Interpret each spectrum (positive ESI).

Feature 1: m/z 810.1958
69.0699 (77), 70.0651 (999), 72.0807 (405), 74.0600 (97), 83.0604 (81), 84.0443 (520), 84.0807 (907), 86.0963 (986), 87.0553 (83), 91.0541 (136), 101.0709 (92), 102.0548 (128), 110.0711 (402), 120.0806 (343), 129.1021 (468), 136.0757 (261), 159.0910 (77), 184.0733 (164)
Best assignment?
Fragments with one fitting formula: 86.0963 C5H12N+, 84.0807 C5H10N+, 70.0651 C4H8N+. Possible markers: 84.0807 (lysine or pipecolate immonium), 70.0651 (proline immonium). It comes off at 359 s.

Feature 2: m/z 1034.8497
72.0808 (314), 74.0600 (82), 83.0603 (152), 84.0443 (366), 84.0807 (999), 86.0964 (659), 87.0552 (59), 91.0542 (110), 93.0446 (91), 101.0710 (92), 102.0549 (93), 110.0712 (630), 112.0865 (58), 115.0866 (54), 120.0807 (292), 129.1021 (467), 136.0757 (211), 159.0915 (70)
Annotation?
Fragments with one fitting formula: 110.0712 C5H8N3+, 86.0964 C5H12N+, 84.0807 C5H10N+. Possible markers: 110.0712 (histidine immonium), 86.0964 (leucine or isoleucine immonium), 84.0807 (lysine or pipecolate immonium). It comes off at 365 s.

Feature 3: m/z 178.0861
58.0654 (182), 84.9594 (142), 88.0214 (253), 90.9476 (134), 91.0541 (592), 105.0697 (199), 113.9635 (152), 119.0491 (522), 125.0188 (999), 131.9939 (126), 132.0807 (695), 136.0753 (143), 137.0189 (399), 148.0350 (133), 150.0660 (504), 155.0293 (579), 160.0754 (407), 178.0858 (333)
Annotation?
Ion formula C10H12NO2+; adduct and structure open. A better scan would help confirm this. It comes off at 378 s.

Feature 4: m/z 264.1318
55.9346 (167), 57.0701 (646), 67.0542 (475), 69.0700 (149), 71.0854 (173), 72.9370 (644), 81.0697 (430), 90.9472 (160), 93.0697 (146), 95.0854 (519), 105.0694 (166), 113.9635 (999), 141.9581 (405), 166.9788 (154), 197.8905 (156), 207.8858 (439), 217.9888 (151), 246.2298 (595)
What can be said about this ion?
Best ion formula, uncertain: C11H19N3NaO3+. This ion alone may not settle the call. It comes off at 391 s.

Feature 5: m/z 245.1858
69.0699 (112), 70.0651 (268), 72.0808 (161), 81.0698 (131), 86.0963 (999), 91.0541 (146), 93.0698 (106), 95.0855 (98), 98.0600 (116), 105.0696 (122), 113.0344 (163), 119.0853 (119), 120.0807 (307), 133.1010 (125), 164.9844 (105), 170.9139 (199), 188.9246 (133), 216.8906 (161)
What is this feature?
Peaks explained: 120.0807 C8H10N+, 86.0963 C5H12N+, 70.0651 C4H8N+. [M+H]+ of C12H24N2O3; a weak lead is H-Leu-Ile-OH, CCC(C)C(NC(=O)C(N)CC(C)C)C(=O)O or something close to it. Likely class: Carboxylic acids and derivatives. It comes off at 401 s.

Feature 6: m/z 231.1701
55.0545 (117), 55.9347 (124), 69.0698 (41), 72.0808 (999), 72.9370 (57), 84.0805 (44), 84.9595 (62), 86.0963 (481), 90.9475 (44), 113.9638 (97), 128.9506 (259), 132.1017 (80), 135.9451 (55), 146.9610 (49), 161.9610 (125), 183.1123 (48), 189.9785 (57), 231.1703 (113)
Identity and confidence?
Peaks explained: 132.1017 C6H14NO2+, 86.0963 C5H12N+, 72.0808 C4H10N+, 55.0545 C4H7+. [M+H]+ of C11H22N2O3; a weak lead is ValylIsoleucine, CCC(C)C(NC(=O)C(N)C(C)C)C(=O)O or something close to it. Likely class: Carboxylic acids and derivatives. It comes off at 404 s.
Structure candidates for C11H22N2O3 [M+H]+, most likely first: 0.10 ValylIsoleucine, CCC(C)C(NC(=O)C(N)C(C)C)C(=O)O; 0.08 Valylleucine, CC(C)CC(NC(=O)C(N)C(C)C)C(=O)O; 0.82 not listed

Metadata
Source: Mus musculus
Instrument: Q Exactive
Preparation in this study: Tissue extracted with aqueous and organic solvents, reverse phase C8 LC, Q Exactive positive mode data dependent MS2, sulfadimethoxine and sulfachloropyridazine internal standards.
Health: healthy
Material: small intestine tissue
Method: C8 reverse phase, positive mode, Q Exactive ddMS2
Distance from anus: 50 cm
Time: 12 days post infection
Setting: duodenum
Treatment: uninfected control
Data set: Mice GIMap Small-Intestine Positive
